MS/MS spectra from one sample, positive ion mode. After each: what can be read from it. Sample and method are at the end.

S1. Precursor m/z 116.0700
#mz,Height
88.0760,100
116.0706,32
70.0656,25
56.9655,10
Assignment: Ion C5H10NO2+, likely [M+H]+ of C5H9NO2; structure open. (p = 0.87). Eluted at 0.4 min.
Fragment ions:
70.0656: C4H8N+ loss of CH2O2
88.0760: C4H10NO+ loss of CO
116.0706: C5H10NO2+ (precursor)

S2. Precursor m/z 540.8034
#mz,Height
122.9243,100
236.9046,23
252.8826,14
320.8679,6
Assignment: Reads as inorganic or metal-containing ion. (p = 0.80). Eluted at 1.3 min.

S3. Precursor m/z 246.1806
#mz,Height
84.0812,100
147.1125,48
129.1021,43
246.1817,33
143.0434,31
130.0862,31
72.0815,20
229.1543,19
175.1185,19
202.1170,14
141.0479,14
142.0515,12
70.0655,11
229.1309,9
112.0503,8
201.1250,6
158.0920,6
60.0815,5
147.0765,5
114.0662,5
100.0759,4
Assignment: [M+H]+ of C11H23N3O3; a weak lead is Valyllysine, CC(C)C(N)C(=O)NC(CCCCN)C(=O)O or something close to it. (p = 0.56). Eluted at 1.3 min.
Fragment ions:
60.0815: C3H10N+ loss of C8H14N2O3
70.0655: C4H8N+ loss of C7H16N2O3
72.0815: C4H10N+ loss of C7H14N2O3
84.0812: C5H10N+ loss of C6H14N2O3
100.0759: C5H10NO+ loss of C6H14N2O2
112.0503: C4H6N3O+ loss of C7H18O2
114.0662: C4H8N3O+ loss of C7H16O2
129.1021: C6H13N2O+ loss of C5H11NO2
130.0862: C6H12NO2+ loss of C5H12N2O
147.0765: C5H11N2O3+ loss of C6H13N
147.1125: C6H15N2O2+ loss of C5H9NO
158.0920: C6H12N3O2+ loss of C5H12O
229.1543: C11H21N2O3+ loss of NH3
246.1817: C11H24N3O3+ (precursor)
Chance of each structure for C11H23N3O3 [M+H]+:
Valyllysine, CC(C)C(N)C(=O)NC(CCCCN)C(=O)O 0.56
none of these 0.44

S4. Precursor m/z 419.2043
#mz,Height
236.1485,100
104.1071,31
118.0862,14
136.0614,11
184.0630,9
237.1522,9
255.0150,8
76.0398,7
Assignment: Low-mass fragments fit 136.0614 C5H6N5+, 118.0862 C5H12NO2+, 104.1071 C5H14NO+, 76.0398 C2H6NO2+. No formula scored well. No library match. Eluted at 1.5 min.

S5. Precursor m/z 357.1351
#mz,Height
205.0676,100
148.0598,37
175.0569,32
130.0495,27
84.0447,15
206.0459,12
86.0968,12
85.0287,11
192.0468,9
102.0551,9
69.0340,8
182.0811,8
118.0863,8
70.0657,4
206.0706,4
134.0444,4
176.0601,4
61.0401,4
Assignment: Low-mass fragments fit 130.0495 C5H8NO3+, 118.0863 C5H12NO2+, 102.0551 C4H8NO2+, 86.0968 C5H12N+, 85.0287 C4H5O2+, 84.0447 C4H6NO+, 69.0340 C4H5O+. No formula scored well. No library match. Eluted at 1.7 min.

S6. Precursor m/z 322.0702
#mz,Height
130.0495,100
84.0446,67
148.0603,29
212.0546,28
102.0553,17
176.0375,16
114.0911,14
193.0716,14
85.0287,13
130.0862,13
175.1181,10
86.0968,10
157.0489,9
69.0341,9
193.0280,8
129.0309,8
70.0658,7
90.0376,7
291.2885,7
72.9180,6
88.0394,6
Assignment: Low-mass fragments fit 148.0603 C5H10NO4+, 130.0862 C6H12NO2+, 130.0495 C5H8NO3+, 114.0911 C6H12NO+, 102.0553 C4H8NO2+, 88.0394 C3H6NO2+, 86.0968 C5H12N+, 85.0287 C4H5O2+, 84.0446 C4H6NO+, 69.0341 C4H5O+. No formula scored well. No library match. Eluted at 1.8 min.

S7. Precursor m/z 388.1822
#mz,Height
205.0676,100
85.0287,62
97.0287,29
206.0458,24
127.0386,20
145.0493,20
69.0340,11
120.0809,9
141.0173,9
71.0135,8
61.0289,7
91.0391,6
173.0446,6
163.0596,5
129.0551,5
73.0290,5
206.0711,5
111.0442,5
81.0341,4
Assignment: Low-mass fragments fit 129.0551 C6H9O3+, 127.0386 C6H7O3+, 120.0809 C8H10N+, 97.0287 C5H5O2+, 91.0391 C3H7O3+, 85.0287 C4H5O2+, 73.0290 C3H5O2+, 69.0340 C4H5O+, 61.0289 C2H5O2+. No formula scored well. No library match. Eluted at 1.9 min.

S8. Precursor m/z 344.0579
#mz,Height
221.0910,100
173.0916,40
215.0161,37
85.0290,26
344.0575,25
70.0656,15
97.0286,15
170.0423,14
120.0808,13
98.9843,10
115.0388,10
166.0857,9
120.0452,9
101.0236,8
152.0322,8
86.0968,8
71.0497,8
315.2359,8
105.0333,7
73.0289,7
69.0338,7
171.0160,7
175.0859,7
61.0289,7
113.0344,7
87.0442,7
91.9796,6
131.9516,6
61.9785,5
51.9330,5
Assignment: The ion is C11H15NNaO10+. This scan alone may not settle the call. Eluted at 2.1 min.

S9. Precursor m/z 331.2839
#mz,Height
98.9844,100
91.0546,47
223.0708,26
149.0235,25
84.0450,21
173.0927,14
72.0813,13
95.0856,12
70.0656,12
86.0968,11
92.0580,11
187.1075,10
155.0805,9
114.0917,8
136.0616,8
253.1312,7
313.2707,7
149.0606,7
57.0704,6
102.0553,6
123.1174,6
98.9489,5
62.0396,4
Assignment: Low-mass fragments fit 114.0917 C6H12NO+, 102.0553 C4H8NO2+, 95.0856 C7H11+, 91.0546 C7H7+, 86.0968 C5H12N+, 84.0450 C4H6NO+, 72.0813 C4H10N+, 70.0656 C4H8N+, 57.0704 C4H9+. No formula scored well. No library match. Eluted at 2.2 min.

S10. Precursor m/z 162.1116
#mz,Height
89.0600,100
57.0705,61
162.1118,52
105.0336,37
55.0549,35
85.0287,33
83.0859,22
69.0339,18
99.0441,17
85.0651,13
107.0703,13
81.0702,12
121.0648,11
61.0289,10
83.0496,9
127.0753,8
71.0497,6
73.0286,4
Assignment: Best ion formula, uncertain: C7H16NO3+. (p = 0.86). Eluted at 2.3 min.
Fragment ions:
55.0549: C4H7+ loss of C3H9NO3
57.0705: C4H9+ loss of C3H7NO3
61.0289: C2H5O2+ loss of C5H11NO
69.0339: C4H5O+ loss of C3H11NO2
71.0497: C4H7O+ loss of C3H9NO2
73.0286: C3H5O2+ loss of C4H11NO
81.0702: C6H9+ loss of CH7NO3
83.0496: C5H7O+ loss of C2H9NO2
83.0859: C6H11+ loss of CH5NO3
85.0287: C4H5O2+ loss of C3H11NO
85.0651: C5H9O+ loss of C2H7NO2
89.0600: C4H9O2+ loss of C3H7NO
99.0441: C5H7O2+ loss of C2H9NO
107.0703: C4H11O3+ loss of C3H5N
127.0753: C7H11O2+ loss of H2O + NH3
162.1118: C7H16NO3+ (precursor)

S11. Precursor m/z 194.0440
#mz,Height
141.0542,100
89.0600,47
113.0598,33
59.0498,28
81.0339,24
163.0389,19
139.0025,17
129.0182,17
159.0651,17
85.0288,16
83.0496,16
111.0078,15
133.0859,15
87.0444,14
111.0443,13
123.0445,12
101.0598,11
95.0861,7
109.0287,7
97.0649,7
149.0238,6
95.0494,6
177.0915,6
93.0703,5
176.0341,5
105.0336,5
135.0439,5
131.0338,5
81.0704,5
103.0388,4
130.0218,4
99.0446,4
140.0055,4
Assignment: Best ion formula, uncertain: C9H8NO4+. Eluted at 2.3 min.

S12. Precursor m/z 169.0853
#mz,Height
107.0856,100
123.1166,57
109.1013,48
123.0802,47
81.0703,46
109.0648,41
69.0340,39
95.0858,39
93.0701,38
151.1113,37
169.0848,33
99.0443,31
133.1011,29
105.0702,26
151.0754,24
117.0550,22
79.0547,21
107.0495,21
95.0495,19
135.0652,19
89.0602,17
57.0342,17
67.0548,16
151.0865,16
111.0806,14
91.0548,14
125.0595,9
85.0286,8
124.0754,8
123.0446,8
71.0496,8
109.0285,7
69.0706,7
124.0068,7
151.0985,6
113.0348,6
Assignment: Ion C9H13O3+, likely [M+H]+ of C9H12O3; structure open. (p = 0.74). Eluted at 2.3 min.
Fragment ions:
57.0342: C3H5O+ loss of C6H8O2
67.0548: C5H7+ loss of C4H6O3
69.0340: C4H5O+ loss of C5H8O2
69.0706: C5H9+ loss of C4H4O3
71.0496: C4H7O+ loss of C5H6O2
79.0547: C6H7+ loss of C3H6O3
81.0703: C6H9+ loss of C3H4O3
85.0286: C4H5O2+ loss of C5H8O
89.0602: C4H9O2+ loss of C5H4O
91.0548: C7H7+ loss of C2H6O3
93.0701: C7H9+ loss of C2H4O3
95.0495: C6H7O+ loss of C3H6O2
95.0858: C7H11+ loss of C2H2O3
99.0443: C5H7O2+ loss of C4H6O
105.0702: C8H9+ loss of CH2O2 + H2O
107.0495: C7H7O+ loss of C2H6O2
107.0856: C8H11+ loss of CH2O3
109.0285: C6H5O2+ loss of C3H8O
109.0648: C7H9O+ loss of C2H4O2
111.0806: C7H11O+ loss of C2H2O2
117.0550: C5H9O3+ loss of C4H4
123.0446: C7H7O2+ loss of C2H6O
123.0802: C8H11O+ loss of CH2O2
125.0595: C7H9O2+ loss of C2H4O
151.0754: C9H11O2+ loss of H2O
169.0848: C9H13O3+ (precursor)

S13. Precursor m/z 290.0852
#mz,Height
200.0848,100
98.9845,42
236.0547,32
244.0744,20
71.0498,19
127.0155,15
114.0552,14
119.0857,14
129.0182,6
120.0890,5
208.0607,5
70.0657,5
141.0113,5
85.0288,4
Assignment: The ion is C10H13N5NaO4+. Another ion of the same compound would help confirm this. (p = 0.92). Eluted at 2.3 min.
Fragment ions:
70.0657: C4H8N+
71.0498: C4H7O+
85.0288: C4H5O2+
114.0552: C5H8NO2+ loss of C5H5N4NaO2
127.0155: C7H4NaO+ loss of C3H9N5O3
129.0182: C5H5O4+ loss of C5H8N5Na

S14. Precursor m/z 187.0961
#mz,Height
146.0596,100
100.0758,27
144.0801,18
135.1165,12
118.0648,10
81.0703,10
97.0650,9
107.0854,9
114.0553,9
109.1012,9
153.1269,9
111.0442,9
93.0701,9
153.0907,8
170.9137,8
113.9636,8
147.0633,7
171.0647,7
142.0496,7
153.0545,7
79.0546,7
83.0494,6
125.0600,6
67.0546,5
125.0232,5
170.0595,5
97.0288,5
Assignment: The ion is C9H15O4+. Another ion of the same compound would help confirm this. Much of the strong signal is not assigned to this ion. Eluted at 2.8 min.

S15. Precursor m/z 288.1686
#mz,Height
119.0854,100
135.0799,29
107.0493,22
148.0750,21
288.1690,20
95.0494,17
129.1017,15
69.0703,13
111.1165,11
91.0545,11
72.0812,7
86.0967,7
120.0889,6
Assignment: Low-mass fragments fit 119.0854 C9H11+, 111.1165 C8H15+, 107.0493 C7H7O+, 95.0494 C6H7O+, 91.0545 C7H7+, 86.0967 C5H12N+, 72.0812 C4H10N+, 69.0703 C5H9+. No formula scored well. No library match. Eluted at 2.9 min.

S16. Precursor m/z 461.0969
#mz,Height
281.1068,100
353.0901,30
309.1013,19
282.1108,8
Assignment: Ranked ion formulas (unconfirmed): C16H21N4O10S+ (score 0.13, explains 100%). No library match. Eluted at 3.0 min.

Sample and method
Organisms in the study include: Bacteria, Fungi
Instrument: Q Exactive Plus
Preparation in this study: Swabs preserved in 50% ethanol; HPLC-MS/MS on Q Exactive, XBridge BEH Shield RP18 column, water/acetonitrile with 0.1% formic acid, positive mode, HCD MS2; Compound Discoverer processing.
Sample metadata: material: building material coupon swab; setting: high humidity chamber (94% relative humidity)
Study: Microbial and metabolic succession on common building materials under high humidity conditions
Tags: metabolomics, built environment
Repository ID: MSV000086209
